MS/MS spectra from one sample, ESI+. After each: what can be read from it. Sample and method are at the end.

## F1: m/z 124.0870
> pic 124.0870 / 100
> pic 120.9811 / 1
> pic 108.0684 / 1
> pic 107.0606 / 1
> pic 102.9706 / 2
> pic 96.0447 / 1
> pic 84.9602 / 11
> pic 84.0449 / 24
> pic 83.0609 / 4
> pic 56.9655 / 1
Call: Tentative composition C6H10N3+. Eluted at 5.2 min.

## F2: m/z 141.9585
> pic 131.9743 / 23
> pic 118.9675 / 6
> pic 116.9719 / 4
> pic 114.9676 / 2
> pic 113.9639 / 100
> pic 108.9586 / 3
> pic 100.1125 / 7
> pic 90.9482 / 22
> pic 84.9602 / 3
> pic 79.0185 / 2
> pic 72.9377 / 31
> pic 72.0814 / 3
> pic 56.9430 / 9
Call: Likely inorganic or metal-containing ion. Confidence 0.80. Eluted at 5.2 min.

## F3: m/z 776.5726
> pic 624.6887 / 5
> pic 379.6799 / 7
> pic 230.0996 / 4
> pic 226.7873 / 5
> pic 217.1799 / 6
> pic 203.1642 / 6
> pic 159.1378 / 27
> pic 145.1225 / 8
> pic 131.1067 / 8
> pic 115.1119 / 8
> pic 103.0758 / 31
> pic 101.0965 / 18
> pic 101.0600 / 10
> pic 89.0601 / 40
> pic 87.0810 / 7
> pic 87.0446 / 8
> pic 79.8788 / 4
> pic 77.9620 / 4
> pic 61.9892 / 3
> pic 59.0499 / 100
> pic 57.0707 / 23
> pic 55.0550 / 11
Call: Likely formula C38H78O14 ([M+NH4]+, ion C38H82NO14+). Confidence 0.78. Eluted at 5.2 min.
Assigned peaks: 55.0550: C4H7+ | 57.0707: C4H9+ | 59.0499: C3H7O+ | 87.0446: C4H7O2+ | 87.0810: C5H11O+ | 89.0601: C4H9O2+ | 101.0600: C5H9O2+ | 101.0965: C6H13O+ | 103.0758: C5H11O2+ | 115.1119: C7H15O+ | 131.1067: C7H15O2+ | 145.1225: C8H17O2+ | 159.1378: C9H19O2+ | 203.1642: C11H23O3+ | 217.1799: C12H25O3+

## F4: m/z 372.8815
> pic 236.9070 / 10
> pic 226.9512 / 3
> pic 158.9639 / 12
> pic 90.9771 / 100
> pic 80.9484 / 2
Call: Likely inorganic or metal-containing ion. Confidence 0.80. Eluted at 5.2 min.

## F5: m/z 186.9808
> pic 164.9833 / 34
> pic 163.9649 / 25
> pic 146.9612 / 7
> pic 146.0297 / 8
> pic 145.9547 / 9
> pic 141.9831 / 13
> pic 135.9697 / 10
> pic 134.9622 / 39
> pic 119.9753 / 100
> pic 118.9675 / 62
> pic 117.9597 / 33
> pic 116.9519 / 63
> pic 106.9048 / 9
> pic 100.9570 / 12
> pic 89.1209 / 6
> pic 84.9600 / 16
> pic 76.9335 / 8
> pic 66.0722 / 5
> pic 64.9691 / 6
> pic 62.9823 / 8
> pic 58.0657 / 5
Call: Likely inorganic or metal-containing ion. Confidence 0.80. Eluted at 5.2 min.

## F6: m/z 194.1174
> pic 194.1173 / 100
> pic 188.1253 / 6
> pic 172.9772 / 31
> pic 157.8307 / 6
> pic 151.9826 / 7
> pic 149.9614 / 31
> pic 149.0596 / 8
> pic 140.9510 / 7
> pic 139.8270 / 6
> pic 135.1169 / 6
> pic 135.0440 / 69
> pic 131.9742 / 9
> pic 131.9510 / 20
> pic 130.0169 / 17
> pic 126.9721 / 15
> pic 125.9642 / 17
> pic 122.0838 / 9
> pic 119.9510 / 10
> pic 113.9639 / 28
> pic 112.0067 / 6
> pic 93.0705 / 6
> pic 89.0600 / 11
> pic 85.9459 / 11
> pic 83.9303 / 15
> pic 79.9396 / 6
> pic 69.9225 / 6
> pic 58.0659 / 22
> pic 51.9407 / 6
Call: Composition C11H16NO2+; not identified further. A better scan would help confirm this. Eluted at 5.2 min.

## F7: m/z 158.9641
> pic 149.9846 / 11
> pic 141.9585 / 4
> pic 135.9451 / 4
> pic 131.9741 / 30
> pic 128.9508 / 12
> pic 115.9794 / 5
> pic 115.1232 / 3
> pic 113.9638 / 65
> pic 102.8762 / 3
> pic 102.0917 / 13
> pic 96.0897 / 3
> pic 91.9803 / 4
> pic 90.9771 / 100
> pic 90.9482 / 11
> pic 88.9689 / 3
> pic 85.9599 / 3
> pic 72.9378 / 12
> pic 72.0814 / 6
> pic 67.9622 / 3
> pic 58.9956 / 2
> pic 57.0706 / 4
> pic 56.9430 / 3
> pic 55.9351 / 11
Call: Likely inorganic or metal-containing ion. Confidence 0.80. Eluted at 5.2 min.

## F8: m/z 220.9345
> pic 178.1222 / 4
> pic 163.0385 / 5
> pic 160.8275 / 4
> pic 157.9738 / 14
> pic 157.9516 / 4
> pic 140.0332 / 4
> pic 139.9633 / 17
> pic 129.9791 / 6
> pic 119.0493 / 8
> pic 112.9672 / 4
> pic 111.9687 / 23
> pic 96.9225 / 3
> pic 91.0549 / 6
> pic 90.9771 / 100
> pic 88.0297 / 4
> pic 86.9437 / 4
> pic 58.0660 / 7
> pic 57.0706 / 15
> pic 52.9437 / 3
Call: Likely inorganic or metal-containing ion. Confidence 0.80. Eluted at 5.3 min.

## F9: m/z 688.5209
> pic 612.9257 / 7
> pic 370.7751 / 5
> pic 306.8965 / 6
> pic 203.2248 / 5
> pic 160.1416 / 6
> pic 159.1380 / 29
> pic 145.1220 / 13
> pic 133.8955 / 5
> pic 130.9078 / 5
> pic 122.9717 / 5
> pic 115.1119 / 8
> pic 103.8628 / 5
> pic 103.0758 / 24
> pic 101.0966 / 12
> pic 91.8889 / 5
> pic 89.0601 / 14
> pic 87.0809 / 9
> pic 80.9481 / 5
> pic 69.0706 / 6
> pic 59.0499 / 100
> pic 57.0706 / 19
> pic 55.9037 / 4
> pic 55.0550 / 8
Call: Likely formula C34H70O12 ([M+NH4]+, ion C34H74NO12+). Class: Organooxygen compounds. Confidence 0.88. Eluted at 5.3 min.
Assigned peaks: 55.0550: C4H7+ | 57.0706: C4H9+ | 59.0499: C3H7O+ | 69.0706: C5H9+ | 87.0809: C5H11O+ | 89.0601: C4H9O2+ | 101.0966: C6H13O+ | 103.0758: C5H11O2+ | 115.1119: C7H15O+ | 145.1220: C8H17O2+ | 159.1380: C9H19O2+

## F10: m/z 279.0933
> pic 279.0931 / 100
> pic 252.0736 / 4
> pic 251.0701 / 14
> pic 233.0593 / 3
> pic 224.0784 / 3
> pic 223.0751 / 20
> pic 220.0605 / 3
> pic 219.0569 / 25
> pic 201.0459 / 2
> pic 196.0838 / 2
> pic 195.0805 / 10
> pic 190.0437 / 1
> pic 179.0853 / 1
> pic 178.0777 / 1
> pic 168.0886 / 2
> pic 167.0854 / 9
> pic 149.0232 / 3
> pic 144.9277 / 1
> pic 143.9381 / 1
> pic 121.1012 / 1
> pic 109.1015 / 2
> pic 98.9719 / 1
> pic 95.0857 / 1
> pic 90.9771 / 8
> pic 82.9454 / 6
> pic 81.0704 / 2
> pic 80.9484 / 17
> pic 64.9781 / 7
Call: Composition C18H16OP+; not identified further. A better scan would help confirm this. Eluted at 5.4 min.

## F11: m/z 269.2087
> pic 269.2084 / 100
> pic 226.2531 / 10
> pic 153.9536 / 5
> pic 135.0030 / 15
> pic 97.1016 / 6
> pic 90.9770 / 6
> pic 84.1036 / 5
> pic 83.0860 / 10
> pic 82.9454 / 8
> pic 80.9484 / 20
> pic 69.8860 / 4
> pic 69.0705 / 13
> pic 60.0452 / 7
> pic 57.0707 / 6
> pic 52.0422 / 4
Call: Composition C14H30NaO3+; not identified further. This ion alone may not settle the call. Eluted at 5.4 min.

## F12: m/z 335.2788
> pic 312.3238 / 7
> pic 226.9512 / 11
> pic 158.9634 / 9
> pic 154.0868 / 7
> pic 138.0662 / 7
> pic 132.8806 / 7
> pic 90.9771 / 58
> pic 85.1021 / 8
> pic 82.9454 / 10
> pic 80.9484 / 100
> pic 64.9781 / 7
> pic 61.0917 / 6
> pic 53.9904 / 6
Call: Composition C18H39O5+; not identified further. A better scan would help confirm this. Some main peaks are unassigned, so the spectrum may be mixed. Eluted at 5.4 min.

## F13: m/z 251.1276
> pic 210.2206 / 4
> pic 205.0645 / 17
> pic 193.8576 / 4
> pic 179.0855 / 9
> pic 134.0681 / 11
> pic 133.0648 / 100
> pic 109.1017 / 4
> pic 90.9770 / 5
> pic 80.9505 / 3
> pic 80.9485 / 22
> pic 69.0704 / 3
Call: Likely formula C14H18O4 ([M+H]+, ion C14H19O4+). Confidence 0.89. Eluted at 5.4 min.
Assigned peaks: 109.1017: C8H13+ | 133.0648: C9H9O+ | 179.0855: C14H11+
Ranked candidates for C14H18O4 [M+H]+: 40% Cinoxate, CCOCCOC(=O)C=Cc1ccc(OC)cc1 | 60% something else

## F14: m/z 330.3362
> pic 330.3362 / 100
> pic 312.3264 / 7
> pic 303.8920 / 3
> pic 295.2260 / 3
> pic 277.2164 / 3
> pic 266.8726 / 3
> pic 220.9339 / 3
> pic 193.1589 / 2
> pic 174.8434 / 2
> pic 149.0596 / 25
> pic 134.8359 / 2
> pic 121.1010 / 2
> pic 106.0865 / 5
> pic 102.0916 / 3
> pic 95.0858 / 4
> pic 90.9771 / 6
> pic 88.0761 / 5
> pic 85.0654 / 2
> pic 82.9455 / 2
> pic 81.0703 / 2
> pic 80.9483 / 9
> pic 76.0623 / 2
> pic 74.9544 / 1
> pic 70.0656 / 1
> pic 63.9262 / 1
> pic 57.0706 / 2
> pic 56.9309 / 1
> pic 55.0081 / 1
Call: Composition C20H44NO2+; not identified further. Eluted at 5.4 min.

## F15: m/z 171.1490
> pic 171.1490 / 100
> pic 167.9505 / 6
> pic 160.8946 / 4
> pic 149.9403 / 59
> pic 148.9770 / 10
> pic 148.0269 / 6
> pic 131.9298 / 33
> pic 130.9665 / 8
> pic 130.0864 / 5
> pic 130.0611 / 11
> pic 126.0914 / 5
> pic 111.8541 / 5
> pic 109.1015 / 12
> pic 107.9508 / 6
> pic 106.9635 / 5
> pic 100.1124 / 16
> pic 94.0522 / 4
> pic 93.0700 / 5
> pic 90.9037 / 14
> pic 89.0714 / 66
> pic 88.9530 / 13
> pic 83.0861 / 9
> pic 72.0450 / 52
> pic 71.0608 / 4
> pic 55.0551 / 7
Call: Likely formula C9H18N2O ([M+H]+, ion C9H19N2O+). Confidence 0.85. Eluted at 5.4 min.
Assigned peaks: 55.0551: C4H7+ | 71.0608: C3H7N2+ | 72.0450: C3H6NO+ | 83.0861: C6H11+ | 89.0714: C3H9N2O+ | 93.0700: C7H9+ | 100.1124: C6H14N+ | 109.1015: C8H13+ | 126.0914: C7H12NO+ | 171.1490: precursor
Ranked candidates for C9H18N2O [M+H]+: 24% 3-Cyclohexyl-1,1-dimethylurea, CN(C)C(=O)NC1CCCCC1 | 7% 2-amino-N-cyclohexylpropanamide, CC(N)C(=O)NC1CCCCC1 | 69% something else

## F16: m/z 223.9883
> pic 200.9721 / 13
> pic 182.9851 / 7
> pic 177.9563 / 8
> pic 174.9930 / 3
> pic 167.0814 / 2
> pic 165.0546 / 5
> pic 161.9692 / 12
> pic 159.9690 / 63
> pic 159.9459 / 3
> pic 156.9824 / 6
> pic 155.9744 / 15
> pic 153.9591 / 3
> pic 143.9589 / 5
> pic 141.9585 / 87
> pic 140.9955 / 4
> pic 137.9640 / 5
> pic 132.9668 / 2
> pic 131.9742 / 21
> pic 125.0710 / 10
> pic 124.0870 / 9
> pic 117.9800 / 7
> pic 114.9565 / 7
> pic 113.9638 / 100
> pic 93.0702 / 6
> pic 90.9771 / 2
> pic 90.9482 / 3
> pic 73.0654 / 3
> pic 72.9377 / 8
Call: Likely inorganic or metal-containing ion. Confidence 0.80. Eluted at 5.5 min.

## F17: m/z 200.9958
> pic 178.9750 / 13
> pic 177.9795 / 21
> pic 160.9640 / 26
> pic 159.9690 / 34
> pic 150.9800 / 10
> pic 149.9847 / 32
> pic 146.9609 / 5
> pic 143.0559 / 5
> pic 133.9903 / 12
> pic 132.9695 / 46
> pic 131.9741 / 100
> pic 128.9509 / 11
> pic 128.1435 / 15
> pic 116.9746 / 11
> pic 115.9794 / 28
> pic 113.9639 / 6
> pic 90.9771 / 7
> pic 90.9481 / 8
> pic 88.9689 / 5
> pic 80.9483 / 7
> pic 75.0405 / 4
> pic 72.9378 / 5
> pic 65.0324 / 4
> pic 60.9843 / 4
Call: Likely inorganic or metal-containing ion. Confidence 0.80. Eluted at 5.5 min.

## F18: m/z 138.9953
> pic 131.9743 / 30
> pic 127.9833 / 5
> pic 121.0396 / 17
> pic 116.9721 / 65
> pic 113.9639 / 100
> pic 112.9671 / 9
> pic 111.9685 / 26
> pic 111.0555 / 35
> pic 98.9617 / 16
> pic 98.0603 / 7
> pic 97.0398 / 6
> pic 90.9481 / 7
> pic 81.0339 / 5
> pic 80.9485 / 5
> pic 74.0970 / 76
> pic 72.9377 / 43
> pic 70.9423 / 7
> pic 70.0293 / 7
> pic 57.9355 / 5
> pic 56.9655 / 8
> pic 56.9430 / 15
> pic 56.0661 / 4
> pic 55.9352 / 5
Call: Likely inorganic or metal-containing ion. Confidence 0.80. Eluted at 5.5 min.

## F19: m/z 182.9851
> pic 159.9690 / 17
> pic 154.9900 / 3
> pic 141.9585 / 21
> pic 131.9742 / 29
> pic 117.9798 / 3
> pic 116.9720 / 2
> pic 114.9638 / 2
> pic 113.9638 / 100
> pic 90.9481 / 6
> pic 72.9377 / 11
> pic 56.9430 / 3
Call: Likely inorganic or metal-containing ion. Confidence 0.80. Eluted at 5.5 min.

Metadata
Sample origin: Homo sapiens
Instrument: Q Exactive
Material: blood plasma
Study: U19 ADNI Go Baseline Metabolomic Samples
